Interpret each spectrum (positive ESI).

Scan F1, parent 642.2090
335.1232 20.4%
308.0911 99.5%
305.1134 2.8%
299.1043 2.7%
291.0649 2.8%
289.1198 5.3% "C15H17N2O4+"
287.1021 9.9%
271.1078 16.0%
245.0925 6.8%
243.1140 6.0% "C14H15N2O2+"
233.0593 28.6%
229.0979 2.6%
215.0492 3.2%
179.0487 100.0%
170.0276 2.7%
162.0223 65.4% "C5H8NO3S+"
144.0115 12.3% "C5H6NO2S+"
142.0324 2.8%
130.0503 7.6% "C5H8NO3+"
116.0163 11.3% "C4H6NOS+"
84.0447 5.5% "C4H6NO+"
76.0219 49.7% "C2H6NS+"
-> Ion formula probably C26H36N5O12S+. Likely class: Carboxylic acids and derivatives. (p = 0.62). Retention time: 1.8 min.

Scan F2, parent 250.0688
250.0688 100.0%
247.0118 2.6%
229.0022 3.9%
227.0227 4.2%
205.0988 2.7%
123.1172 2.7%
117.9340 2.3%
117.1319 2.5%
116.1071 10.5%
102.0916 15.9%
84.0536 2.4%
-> Composition C10H13NNaO5+; not identified further. Another ion of the same compound would help confirm this. Retention time: 1.9 min.

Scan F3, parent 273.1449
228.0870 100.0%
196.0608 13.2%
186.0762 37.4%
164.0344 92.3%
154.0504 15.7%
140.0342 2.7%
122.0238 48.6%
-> Mass differences fit C2H7N to 228.0870. By mass alone: 154.0504 C7H8NO3+. No confident formula. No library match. Retention time: 1.9 min.

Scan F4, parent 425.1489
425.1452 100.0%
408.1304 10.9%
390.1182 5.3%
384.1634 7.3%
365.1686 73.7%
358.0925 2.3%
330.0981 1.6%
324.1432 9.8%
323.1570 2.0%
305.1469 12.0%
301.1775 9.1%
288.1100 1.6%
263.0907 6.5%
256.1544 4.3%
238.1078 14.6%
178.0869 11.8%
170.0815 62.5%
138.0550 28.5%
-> By mass alone: 170.0815 C8H12NO3+, 138.0550 C7H8NO2+. No confident formula. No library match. Retention time: 1.9 min.

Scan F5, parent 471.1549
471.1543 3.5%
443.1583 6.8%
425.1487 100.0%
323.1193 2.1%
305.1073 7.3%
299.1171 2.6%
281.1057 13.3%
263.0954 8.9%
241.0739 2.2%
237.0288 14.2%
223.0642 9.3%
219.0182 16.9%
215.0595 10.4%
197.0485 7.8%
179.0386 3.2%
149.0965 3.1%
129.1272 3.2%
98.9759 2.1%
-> Mass differences fit CH2O2 to 425.1487. Ranked ion formulas (unconfirmed): C19H27N4O8S+ (92% of fragment height). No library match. Retention time: 1.9 min.

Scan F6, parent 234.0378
234.0378 100.0% "C9H9NNaO5+ precursor"
220.0226 20.0% "C8H7NNaO5+ (loss of CH2)"
202.0110 6.5% "C8H5NNaO4+ (loss of CH4O)"
163.8261 4.4%
-> Ion C9H9NNaO5+, likely [M+Na]+ of C9H9NO5; structure open. (p = 0.71). Retention time: 2.0 min.
Candidates for C9H9NO5 [M+Na]+, with the chance of each: dimethyl 4-oxo-1H-pyridine-2,6-dicarboxylate, COC(=O)c1cc(=O)cc(C(=O)OC)[nH]1 0.08 | methyl 2-hydroxy-5-methyl-3-nitrobenzoate, COC(=O)c1cc(C)cc([N+](=O)[O-])c1O 0.05 | dimethyl 6-oxo-1H-pyridine-2,5-dicarboxylate, COC(=O)c1ccc(C(=O)OC)c(=O)[nH]1 0.05 | not listed 0.82

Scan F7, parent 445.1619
445.1608 100.0% "C17H30N2NaO8S+ precursor"
427.1480 3.2%
385.1379 1.6%
383.1621 19.0% "C16H28N2NaO5S+ (loss of CH2O3)"
353.7774 1.8%
343.1317 12.2%
334.0125 2.0%
307.1364 1.7% "C11H24NaO8+"
301.9719 2.1%
301.1208 20.4%
294.3669 1.7%
253.0972 2.4%
163.0392 7.1% "C9H7O3+"
150.0766 1.7% "C5H12NO4+"
147.0438 10.2% "C9H7O2+"
109.9447 1.6%
-> Ion C17H30N2NaO8S+, likely [M+Na]+ of C17H30N2O8S; structure open. Another ion of the same compound would help confirm this. (p = 0.90). Retention time: 2.0 min.

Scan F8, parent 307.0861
307.0859 100.0% "C13H15N4O3S+ precursor"
241.1088 14.8% "C13H13N4O+ (loss of H2O2S)"
204.0441 35.5% "C6H10N3O3S+"
186.0339 0.8%
184.0065 19.7% "C7H6NO3S+"
148.0506 4.8% "C7H6N3O+"
138.0552 2.3% "C7H8NO2+"
136.0393 8.3% "C7H6NO2+"
125.0708 0.8%
124.0871 28.7% "C6H10N3+"
123.0792 9.3% "C6H9N3+•"
122.0713 3.5% "C6H8N3+"
120.0446 8.2% "C7H6NO+"
108.0443 2.0% "C6H6NO+"
95.0605 1.8% "C5H7N2+"
93.0338 3.2% "C6H5O+"
-> Likely Cc1cc(C)nc(NS(=O)(=O)c2ccc(NC=O)cc2)n1 (C13H14N4O3S, [M+H]+). Likely class: Benzene and substituted derivatives. (p = 0.73). Retention time: 2.0 min.
Candidates for C13H14N4O3S [M+H]+, with the chance of each: Cc1cc(C)nc(NS(=O)(=O)c2ccc(NC=O)cc2)n1 0.73 | not listed 0.27

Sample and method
Sample origin: Cucumis melo (melon)
MS platform: Q Exactive
Treatment: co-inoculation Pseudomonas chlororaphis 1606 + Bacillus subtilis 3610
Time: 5 days
Material: leaves
Project: bacterized leaves
